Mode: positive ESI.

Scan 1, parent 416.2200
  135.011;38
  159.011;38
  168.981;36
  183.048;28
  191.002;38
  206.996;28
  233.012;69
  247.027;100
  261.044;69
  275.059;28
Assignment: No formula scored well. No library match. Retention time: 7.8 min.

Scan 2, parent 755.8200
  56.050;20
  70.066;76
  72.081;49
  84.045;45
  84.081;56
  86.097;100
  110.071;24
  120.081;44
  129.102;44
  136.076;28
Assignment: Small ions: 136.076 C8H10NO+, 129.102 C6H13N2O+, 120.081 C8H10N+, 110.071 C5H8N3+, 86.097 C5H12N+, 84.081 C5H10N+, 84.045 C4H6NO+, 72.081 C4H10N+, 70.066 C4H8N+, 56.050 C3H6N+. Often a marker: 136.076 (tyrosine immonium), 120.081 (phenylalanine immonium), 110.071 (histidine immonium); isomers are possible. No formula scored well. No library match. Retention time: 4.6 min.

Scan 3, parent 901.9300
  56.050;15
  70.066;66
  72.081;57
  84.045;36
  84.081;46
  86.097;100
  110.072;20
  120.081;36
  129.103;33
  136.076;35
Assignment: Small ions: 136.076 C8H10NO+, 129.103 C6H13N2O+, 120.081 C8H10N+, 110.072 C5H8N3+, 86.097 C5H12N+, 84.081 C5H10N+, 84.045 C4H6NO+, 72.081 C4H10N+, 70.066 C4H8N+, 56.050 C3H6N+. Often a marker: 136.076 (tyrosine immonium), 120.081 (phenylalanine immonium), 110.072 (histidine immonium); isomers are possible. No formula scored well. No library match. Retention time: 5.6 min.

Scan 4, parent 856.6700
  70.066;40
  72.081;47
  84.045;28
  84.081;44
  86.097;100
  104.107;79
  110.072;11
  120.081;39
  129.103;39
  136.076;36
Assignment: Small ions: 136.076 C8H10NO+, 129.103 C6H13N2O+, 120.081 C8H10N+, 110.072 C5H8N3+, 104.107 C5H14NO+, 86.097 C5H12N+, 84.081 C5H10N+, 84.045 C4H6NO+, 72.081 C4H10N+, 70.066 C4H8N+. Often a marker: 136.076 (tyrosine immonium), 120.081 (phenylalanine immonium), 104.107 (choline); isomers are possible. No formula scored well. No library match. Retention time: 6.4 min.

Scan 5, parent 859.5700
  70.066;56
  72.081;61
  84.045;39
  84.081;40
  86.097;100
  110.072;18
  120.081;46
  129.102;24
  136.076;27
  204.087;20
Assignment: Small ions: 136.076 C8H10NO+, 120.081 C8H10N+, 110.072 C5H8N3+, 86.097 C5H12N+, 84.081 C5H10N+, 84.045 C4H6NO+, 72.081 C4H10N+, 70.066 C4H8N+. Often a marker: 136.076 (tyrosine immonium), 120.081 (phenylalanine immonium), 110.072 (histidine immonium); isomers are possible. No formula scored well. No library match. Retention time: 5.9 min.

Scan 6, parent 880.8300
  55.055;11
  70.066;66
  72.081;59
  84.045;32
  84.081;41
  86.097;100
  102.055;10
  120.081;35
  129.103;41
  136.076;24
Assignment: Small ions: 136.076 C8H10NO+, 129.103 C6H13N2O+, 120.081 C8H10N+, 102.055 C4H8NO2+, 86.097 C5H12N+, 84.081 C5H10N+, 84.045 C4H6NO+, 72.081 C4H10N+, 70.066 C4H8N+, 55.055 C4H7+. Often a marker: 136.076 (tyrosine immonium), 120.081 (phenylalanine immonium), 86.097 (leucine or isoleucine immonium); isomers are possible. No formula scored well. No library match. Retention time: 6.1 min.

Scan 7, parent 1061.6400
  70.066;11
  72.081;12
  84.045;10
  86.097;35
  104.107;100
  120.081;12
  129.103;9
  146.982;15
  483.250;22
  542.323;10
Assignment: Small ions: 129.103 C6H13N2O+, 120.081 C8H10N+, 104.107 C5H14NO+, 86.097 C5H12N+, 84.045 C4H6NO+, 72.081 C4H10N+, 70.066 C4H8N+. Often a marker: 104.107 (choline), 86.097 (leucine or isoleucine immonium); isomers are possible. No formula scored well. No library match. Retention time: 6.0 min.

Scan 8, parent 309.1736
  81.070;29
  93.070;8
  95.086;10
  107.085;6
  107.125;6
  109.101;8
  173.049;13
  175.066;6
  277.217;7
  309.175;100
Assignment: Small ions: 109.101 C8H13+, 95.086 C7H11+, 93.070 C7H9+, 81.070 C6H9+. Formula candidates: C15H25N4OS+, score 0.09. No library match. Retention time: 6.6 min.

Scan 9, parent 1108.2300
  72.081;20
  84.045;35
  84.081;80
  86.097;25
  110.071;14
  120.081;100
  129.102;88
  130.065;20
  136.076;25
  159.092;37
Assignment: Small ions: 159.092 C10H11N2+, 136.076 C8H10NO+, 130.065 C9H8N+, 129.102 C6H13N2O+, 120.081 C8H10N+, 110.071 C5H8N3+, 86.097 C5H12N+, 84.081 C5H10N+, 84.045 C4H6NO+, 72.081 C4H10N+. Often a marker: 159.092 (tryptophan immonium), 136.076 (tyrosine immonium), 130.065 (indole methylene); isomers are possible. No formula scored well. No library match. Retention time: 3.9 min.

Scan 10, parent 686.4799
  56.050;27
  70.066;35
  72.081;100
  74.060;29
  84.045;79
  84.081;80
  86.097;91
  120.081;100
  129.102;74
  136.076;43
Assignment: Small ions: 136.076 C8H10NO+, 129.102 C6H13N2O+, 120.081 C8H10N+, 86.097 C5H12N+, 84.081 C5H10N+, 84.045 C4H6NO+, 74.060 C3H8NO+, 72.081 C4H10N+, 70.066 C4H8N+, 56.050 C3H6N+. Often a marker: 136.076 (tyrosine immonium), 120.081 (phenylalanine immonium), 86.097 (leucine or isoleucine immonium); isomers are possible. No formula scored well. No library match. Retention time: 4.0 min.

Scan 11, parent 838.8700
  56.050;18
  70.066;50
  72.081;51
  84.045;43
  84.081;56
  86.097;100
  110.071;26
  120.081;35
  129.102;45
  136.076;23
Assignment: Small ions: 136.076 C8H10NO+, 129.102 C6H13N2O+, 120.081 C8H10N+, 110.071 C5H8N3+, 86.097 C5H12N+, 84.081 C5H10N+, 84.045 C4H6NO+, 72.081 C4H10N+, 70.066 C4H8N+, 56.050 C3H6N+. Often a marker: 136.076 (tyrosine immonium), 120.081 (phenylalanine immonium), 110.071 (histidine immonium); isomers are possible. No formula scored well. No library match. Retention time: 4.7 min.

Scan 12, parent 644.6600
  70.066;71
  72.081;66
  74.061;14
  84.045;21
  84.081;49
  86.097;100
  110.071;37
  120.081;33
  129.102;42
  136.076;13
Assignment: Small ions: 136.076 C8H10NO+, 129.102 C6H13N2O+, 120.081 C8H10N+, 110.071 C5H8N3+, 86.097 C5H12N+, 84.081 C5H10N+, 84.045 C4H6NO+, 74.061 C3H8NO+, 72.081 C4H10N+, 70.066 C4H8N+. Often a marker: 120.081 (phenylalanine immonium), 110.071 (histidine immonium), 86.097 (leucine or isoleucine immonium); isomers are possible. No formula scored well. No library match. Retention time: 4.7 min.

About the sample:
Species: Mus musculus
MS platform: Q Exactive
Material: ileum
Extract: methanol-water (1:1)
Method: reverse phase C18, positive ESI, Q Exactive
Title: ABX 3D Mouse Plates 1-16
